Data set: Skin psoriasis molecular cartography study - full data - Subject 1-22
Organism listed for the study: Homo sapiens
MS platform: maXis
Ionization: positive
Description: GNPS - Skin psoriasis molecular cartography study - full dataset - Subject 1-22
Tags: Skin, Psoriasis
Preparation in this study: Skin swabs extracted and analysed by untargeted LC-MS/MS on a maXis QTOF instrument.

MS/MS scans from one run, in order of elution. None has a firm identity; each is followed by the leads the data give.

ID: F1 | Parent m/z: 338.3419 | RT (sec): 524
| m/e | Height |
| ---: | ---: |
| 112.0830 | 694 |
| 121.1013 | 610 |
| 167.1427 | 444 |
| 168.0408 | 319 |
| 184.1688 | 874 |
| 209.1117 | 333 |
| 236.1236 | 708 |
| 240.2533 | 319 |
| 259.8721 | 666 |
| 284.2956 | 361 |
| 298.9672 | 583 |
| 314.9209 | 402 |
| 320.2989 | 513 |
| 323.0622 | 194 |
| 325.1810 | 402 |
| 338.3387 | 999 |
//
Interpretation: Ion formula probably C22H44NO+. This scan alone may not settle the call.

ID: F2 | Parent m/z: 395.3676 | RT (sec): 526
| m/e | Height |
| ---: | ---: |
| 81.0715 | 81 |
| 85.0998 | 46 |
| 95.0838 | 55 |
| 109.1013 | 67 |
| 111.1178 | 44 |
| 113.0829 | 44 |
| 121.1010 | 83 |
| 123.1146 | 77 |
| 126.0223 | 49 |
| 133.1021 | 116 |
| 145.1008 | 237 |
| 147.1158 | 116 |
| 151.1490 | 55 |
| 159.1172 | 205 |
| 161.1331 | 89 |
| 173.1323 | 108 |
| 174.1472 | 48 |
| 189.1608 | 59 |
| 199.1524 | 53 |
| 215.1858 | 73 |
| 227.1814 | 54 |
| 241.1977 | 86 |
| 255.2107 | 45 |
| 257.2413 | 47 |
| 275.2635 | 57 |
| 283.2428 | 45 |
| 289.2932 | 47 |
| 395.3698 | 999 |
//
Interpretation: Ion formula probably C29H47+.

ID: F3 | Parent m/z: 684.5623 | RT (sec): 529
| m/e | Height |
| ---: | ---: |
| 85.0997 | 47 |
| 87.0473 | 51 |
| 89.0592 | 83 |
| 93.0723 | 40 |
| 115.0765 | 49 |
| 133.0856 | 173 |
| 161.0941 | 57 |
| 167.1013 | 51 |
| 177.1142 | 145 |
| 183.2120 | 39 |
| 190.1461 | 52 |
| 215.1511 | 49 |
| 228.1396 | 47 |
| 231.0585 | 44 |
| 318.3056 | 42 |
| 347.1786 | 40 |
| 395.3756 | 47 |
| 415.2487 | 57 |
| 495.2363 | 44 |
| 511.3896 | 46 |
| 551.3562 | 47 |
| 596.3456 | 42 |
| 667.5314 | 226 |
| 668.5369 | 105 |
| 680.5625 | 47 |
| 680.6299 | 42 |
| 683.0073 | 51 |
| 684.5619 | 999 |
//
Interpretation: Ion formula probably C36H78NO10+.

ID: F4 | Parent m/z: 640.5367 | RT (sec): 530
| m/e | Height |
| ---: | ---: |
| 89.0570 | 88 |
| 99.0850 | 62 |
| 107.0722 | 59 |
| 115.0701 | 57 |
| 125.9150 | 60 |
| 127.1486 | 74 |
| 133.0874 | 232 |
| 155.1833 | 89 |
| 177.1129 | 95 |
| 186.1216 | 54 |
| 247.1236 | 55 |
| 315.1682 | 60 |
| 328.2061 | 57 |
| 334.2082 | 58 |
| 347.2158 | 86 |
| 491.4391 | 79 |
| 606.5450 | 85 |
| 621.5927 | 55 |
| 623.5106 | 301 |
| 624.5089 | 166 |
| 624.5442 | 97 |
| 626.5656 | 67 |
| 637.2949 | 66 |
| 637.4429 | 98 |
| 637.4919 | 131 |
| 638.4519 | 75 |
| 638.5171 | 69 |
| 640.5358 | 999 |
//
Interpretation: Ion formula probably C34H74NO9+.

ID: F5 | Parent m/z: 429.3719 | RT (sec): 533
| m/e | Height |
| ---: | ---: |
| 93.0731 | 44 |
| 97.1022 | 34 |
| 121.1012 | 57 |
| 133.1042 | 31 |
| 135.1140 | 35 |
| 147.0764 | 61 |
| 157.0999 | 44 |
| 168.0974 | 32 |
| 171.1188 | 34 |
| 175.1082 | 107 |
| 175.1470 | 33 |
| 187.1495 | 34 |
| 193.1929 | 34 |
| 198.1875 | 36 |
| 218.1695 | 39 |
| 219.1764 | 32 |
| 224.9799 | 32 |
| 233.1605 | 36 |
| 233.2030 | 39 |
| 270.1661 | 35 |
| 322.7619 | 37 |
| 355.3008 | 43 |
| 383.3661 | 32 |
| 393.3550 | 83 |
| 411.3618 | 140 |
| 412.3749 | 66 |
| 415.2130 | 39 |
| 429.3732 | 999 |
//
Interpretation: Ion formula C29H49O2+; adduct and structure open.

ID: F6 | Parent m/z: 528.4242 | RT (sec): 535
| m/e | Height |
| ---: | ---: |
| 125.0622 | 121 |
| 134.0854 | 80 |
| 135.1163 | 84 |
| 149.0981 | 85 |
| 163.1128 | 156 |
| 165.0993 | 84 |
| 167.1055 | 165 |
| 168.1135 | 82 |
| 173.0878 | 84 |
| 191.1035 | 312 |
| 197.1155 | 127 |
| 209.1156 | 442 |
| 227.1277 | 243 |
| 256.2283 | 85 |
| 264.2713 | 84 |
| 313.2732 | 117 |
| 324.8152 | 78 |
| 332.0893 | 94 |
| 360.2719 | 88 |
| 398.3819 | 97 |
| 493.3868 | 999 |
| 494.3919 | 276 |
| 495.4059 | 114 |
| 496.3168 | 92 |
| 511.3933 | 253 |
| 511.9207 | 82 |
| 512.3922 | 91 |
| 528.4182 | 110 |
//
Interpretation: Precursor loses H2O + NH3 to 493.3868. By mass alone: 163.1128 C11H15O+, 135.1163 C10H15+.

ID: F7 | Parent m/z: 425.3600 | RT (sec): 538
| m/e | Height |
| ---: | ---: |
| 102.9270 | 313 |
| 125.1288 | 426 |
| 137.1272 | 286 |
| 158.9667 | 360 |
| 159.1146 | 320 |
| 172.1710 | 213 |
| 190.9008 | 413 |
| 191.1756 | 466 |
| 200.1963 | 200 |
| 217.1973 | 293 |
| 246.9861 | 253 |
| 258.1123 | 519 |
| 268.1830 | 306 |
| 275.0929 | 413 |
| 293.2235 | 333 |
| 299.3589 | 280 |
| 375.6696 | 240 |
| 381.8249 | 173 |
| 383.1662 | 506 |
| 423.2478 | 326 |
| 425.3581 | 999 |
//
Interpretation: Ion formula C24H50NaO4+; adduct and structure open. Another ion of the same compound would help confirm this. Some main peaks are unassigned, so the spectrum may be mixed.

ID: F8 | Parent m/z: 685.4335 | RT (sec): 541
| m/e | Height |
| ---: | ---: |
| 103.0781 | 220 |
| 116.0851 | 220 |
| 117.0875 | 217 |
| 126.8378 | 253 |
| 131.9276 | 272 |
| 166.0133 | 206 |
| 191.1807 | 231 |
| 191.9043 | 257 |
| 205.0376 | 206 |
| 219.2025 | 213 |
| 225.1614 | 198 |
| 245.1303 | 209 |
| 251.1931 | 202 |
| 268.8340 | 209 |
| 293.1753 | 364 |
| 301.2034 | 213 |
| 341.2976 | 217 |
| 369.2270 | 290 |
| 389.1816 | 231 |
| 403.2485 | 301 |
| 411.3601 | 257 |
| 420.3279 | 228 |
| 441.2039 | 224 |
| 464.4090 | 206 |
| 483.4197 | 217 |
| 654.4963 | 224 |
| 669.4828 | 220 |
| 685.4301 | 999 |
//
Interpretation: Ion formula probably C42H63NaO4P+. Another ion of the same compound would help confirm this.

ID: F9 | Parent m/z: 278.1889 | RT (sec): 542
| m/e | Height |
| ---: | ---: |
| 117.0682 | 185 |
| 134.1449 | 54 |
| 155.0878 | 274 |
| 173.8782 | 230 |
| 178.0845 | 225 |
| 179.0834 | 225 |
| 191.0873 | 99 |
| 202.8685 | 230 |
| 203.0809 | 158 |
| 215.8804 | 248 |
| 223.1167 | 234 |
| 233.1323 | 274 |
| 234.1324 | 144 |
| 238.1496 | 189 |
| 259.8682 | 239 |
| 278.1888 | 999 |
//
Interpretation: Ion formula probably C20H24N+. This scan alone may not settle the call. Some main peaks are unassigned, so the spectrum may be mixed.

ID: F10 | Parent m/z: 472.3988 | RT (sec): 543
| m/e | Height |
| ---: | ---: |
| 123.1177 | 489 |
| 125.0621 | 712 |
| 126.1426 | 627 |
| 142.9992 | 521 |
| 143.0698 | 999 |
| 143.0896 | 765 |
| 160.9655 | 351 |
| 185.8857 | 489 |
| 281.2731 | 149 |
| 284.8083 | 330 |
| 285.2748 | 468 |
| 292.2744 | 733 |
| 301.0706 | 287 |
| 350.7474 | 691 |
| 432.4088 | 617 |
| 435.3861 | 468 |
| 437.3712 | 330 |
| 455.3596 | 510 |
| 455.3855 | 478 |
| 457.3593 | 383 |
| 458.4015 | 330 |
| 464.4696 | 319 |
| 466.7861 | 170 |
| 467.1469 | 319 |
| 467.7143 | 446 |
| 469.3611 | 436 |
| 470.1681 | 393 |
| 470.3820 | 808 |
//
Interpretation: Ion formula probably C27H54NO5+. Some main peaks are unassigned, so the spectrum may be mixed.

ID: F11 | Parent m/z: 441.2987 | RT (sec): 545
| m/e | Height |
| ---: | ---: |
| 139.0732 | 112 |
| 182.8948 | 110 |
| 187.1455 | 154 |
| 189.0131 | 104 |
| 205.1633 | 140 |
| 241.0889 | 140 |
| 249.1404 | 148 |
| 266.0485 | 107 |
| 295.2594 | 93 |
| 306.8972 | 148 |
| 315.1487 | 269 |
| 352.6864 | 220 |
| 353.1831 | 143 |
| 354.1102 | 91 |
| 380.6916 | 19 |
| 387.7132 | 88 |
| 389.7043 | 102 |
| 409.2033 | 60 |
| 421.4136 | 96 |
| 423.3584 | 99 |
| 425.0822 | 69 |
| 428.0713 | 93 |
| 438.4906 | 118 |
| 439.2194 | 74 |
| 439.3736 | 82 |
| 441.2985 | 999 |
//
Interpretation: Ion formula probably C26H42NaO4+. Another ion of the same compound would help confirm this.

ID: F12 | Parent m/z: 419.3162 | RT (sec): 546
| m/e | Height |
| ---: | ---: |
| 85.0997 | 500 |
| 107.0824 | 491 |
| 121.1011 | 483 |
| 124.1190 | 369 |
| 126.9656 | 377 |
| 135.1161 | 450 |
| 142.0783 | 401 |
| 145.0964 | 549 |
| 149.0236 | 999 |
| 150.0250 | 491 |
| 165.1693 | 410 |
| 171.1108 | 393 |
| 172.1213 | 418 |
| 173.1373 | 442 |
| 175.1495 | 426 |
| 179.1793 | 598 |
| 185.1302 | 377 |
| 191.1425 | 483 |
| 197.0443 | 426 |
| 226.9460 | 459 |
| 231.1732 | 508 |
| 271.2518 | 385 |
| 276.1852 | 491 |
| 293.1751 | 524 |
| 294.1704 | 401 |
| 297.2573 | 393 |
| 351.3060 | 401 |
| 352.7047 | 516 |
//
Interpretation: Ion formula probably C26H43O4+. Some main peaks are unassigned, so the spectrum may be mixed.

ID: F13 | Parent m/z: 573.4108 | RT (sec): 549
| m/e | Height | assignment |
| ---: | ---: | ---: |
| 82.9477 | 58 |  |
| 133.0767 | 54 |  |
| 153.1282 | 63 | C10H17O+ |
| 164.9156 | 106 |  |
| 167.1066 | 70 | C10H15O2+ |
| 183.0992 | 95 | C8H16NaO3+ |
| 186.0810 | 57 |  |
| 244.1358 | 64 |  |
| 309.2735 | 72 |  |
| 315.1430 | 53 |  |
| 317.1715 | 867 | C17H26NaO4+ |
| 318.1720 | 125 |  |
| 318.2039 | 53 |  |
| 319.1790 | 122 |  |
| 320.2454 | 63 |  |
| 321.0749 | 59 |  |
| 413.3720 | 69 | C27H50NaO+ |
| 452.3652 | 61 |  |
| 521.9955 | 71 |  |
| 535.4399 | 53 |  |
| 546.3082 | 54 |  |
| 553.4619 | 52 |  |
| 558.3667 | 55 |  |
| 567.8865 | 54 |  |
| 570.4458 | 95 |  |
| 571.3406 | 69 |  |
| 571.4297 | 79 |  |
| 573.4113 | 999 | C33H58NaO6+ precursor |
//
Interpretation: C33H58NaO6+; most likely C33H58O6 as [M+Na]+. No structure assigned. This scan alone may not settle the call.

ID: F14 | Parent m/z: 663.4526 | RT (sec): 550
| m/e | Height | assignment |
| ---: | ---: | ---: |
| 101.0978 | 128 |  |
| 116.1110 | 86 |  |
| 135.1163 | 92 | C10H15+ |
| 166.1257 | 95 |  |
| 250.9100 | 95 |  |
| 251.0451 | 190 | C12H12O4P+ |
| 253.1192 | 89 |  |
| 296.8943 | 93 |  |
| 307.1178 | 98 |  |
| 313.1838 | 96 |  |
| 327.0784 | 349 |  |
| 328.0827 | 148 |  |
| 337.1329 | 89 |  |
| 383.1389 | 644 | C22H24O4P+ |
| 403.8083 | 90 |  |
| 413.3840 | 107 |  |
| 439.2010 | 509 | C26H32O4P+ |
| 440.2133 | 173 | C26H33O4P+• |
| 469.3195 | 92 |  |
| 495.2654 | 868 | C30H40O4P+ |
| 496.2654 | 510 |  |
| 497.2835 | 109 | C30H42O4P+ |
| 551.3249 | 689 | C34H48O4P+ |
| 552.3331 | 352 | C34H49O4P+• |
| 607.3911 | 205 | C38H56O4P+ |
| 608.3908 | 180 |  |
| 661.4567 | 470 |  |
| 663.4543 | 999 | C42H64O4P+ precursor |
//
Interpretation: [M+H]+ of C42H63O4P; best candidate, uncertain: Tris(2,4-di-tert-butylphenyl)phosphate, CC(C)(C)c1ccc(OP(=O)(Oc2ccc(C(C)(C)C)cc2C(C)(C)C)Oc2ccc(C(C)(C)C)cc2C(C)(C)C)c(C(C)(C)C)c1.
Possible structures for C42H63O4P [M+H]+ (probability): Tris(2,4-di-tert-butylphenyl)phosphate, CC(C)(C)c1ccc(OP(=O)(Oc2ccc(C(C)(C)C)cc2C(C)(C)C)Oc2ccc(C(C)(C)C)cc2C(C)(C)C)c(C(C)(C)C)c1 (0.54); tris(2,6-ditert-butylphenyl) phosphate, CC(C)(C)c1cccc(C(C)(C)C)c1OP(=O)(Oc1c(C(C)(C)C)cccc1C(C)(C)C)Oc1c(C(C)(C)C)cccc1C(C)(C)C (0.06); tris(2,5-ditert-butylphenyl) phosphate, CC(C)(C)c1ccc(C(C)(C)C)c(OP(=O)(Oc2cc(C(C)(C)C)ccc2C(C)(C)C)Oc2cc(C(C)(C)C)ccc2C(C)(C)C)c1 (0.03); not listed (0.37)

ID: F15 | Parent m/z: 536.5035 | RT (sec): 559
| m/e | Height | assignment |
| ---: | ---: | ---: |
| 109.0990 | 49 |  |
| 121.1034 | 57 |  |
| 153.0868 | 58 |  |
| 170.1969 | 55 |  |
| 182.1133 | 49 |  |
| 215.9832 | 49 |  |
| 245.1962 | 60 |  |
| 250.2634 | 70 |  |
| 252.2687 | 57 | C17H34N+ |
| 256.2587 | 50 |  |
| 262.2546 | 70 | C18H32N+ |
| 264.2354 | 51 |  |
| 267.2789 | 68 |  |
| 268.2623 | 68 | C17H34NO+ |
| 280.2642 | 516 | C18H34NO+ |
| 281.2682 | 205 |  |
| 284.2955 | 49 | C18H38NO+ |
| 292.2679 | 61 |  |
| 298.2749 | 225 | C18H36NO2+ |
| 298.3246 | 77 |  |
| 368.9991 | 52 |  |
| 518.4924 | 345 | C34H64NO2+ |
| 519.4912 | 121 |  |
| 521.4099 | 52 |  |
| 522.5173 | 100 |  |
| 527.6702 | 63 |  |
| 533.8163 | 63 |  |
| 536.5047 | 999 | C34H66NO3+ precursor |
//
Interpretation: C34H66NO3+; most likely C34H65NO3 as [M+H]+. No structure assigned.

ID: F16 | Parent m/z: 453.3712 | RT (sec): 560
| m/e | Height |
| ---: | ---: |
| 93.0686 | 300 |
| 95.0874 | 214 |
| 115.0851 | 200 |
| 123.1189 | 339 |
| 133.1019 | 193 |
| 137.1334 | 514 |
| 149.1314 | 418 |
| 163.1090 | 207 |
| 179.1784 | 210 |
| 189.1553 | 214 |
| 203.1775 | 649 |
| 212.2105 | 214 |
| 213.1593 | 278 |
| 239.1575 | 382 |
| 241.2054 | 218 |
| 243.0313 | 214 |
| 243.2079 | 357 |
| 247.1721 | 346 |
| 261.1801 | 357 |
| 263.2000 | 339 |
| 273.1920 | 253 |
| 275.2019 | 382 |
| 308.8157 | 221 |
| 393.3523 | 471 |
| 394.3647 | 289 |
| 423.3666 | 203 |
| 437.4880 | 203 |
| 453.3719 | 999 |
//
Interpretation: Ion formula probably C31H49O2+. Some main peaks are unassigned, so the spectrum may be mixed.

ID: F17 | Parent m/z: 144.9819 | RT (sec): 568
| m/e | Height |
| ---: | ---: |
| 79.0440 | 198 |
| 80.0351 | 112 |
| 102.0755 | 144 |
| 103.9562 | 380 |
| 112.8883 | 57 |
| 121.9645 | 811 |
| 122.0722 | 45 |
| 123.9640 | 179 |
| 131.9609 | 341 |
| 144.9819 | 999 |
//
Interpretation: Likely inorganic or metal-containing ion.

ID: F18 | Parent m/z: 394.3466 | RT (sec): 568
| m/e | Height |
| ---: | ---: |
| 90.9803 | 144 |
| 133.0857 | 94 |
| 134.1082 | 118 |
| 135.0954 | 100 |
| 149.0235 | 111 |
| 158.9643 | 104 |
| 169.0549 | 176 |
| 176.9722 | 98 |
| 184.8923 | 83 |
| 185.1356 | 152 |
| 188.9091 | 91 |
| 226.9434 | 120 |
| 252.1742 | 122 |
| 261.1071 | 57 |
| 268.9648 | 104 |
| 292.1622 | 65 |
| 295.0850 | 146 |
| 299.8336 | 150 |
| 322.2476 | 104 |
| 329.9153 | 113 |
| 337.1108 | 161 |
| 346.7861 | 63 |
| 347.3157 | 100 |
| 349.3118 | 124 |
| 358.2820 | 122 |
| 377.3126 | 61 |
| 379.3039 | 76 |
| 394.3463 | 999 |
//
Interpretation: Ion formula probably C28H44N+. This scan alone may not settle the call. Some main peaks are unassigned, so the spectrum may be mixed.

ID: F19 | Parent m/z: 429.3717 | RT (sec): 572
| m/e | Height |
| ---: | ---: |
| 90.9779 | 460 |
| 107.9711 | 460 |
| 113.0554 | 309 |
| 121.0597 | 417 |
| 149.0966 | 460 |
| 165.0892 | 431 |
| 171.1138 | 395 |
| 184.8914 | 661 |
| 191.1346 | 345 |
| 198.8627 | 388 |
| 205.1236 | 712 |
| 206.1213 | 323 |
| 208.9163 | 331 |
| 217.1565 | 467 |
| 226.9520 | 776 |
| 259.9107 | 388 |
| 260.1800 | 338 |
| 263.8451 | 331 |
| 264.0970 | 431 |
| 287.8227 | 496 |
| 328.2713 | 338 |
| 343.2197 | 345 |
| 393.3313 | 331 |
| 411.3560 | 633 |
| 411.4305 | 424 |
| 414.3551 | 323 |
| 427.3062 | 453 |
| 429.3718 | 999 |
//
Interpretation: Ion formula probably C29H49O2+. Some main peaks are unassigned, so the spectrum may be mixed.
